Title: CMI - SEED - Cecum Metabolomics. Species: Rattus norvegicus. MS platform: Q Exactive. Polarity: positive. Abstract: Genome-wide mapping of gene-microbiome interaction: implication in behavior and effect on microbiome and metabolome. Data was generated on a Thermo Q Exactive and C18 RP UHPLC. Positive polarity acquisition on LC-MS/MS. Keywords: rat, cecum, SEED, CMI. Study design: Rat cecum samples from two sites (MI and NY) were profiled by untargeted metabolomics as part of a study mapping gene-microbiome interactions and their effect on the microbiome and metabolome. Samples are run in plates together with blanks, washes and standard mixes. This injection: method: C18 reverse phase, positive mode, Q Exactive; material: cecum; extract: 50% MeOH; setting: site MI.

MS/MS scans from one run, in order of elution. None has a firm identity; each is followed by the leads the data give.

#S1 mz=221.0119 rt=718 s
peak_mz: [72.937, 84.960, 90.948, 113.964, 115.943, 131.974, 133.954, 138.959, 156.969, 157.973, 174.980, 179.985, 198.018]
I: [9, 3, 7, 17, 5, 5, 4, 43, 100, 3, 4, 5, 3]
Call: Reads as inorganic or metal-containing ion. Confidence 0.80.

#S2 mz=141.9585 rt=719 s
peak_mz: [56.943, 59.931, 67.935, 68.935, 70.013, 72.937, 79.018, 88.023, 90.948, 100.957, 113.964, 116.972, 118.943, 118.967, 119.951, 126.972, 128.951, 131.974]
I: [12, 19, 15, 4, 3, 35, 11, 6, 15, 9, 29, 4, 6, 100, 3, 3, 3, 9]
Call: Reads as inorganic or metal-containing ion. Confidence 0.80.

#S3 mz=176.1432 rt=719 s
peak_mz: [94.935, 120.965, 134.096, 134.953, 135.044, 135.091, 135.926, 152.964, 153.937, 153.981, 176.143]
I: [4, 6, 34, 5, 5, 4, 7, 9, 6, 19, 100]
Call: Reads as inorganic or metal-containing ion. Confidence 0.80.
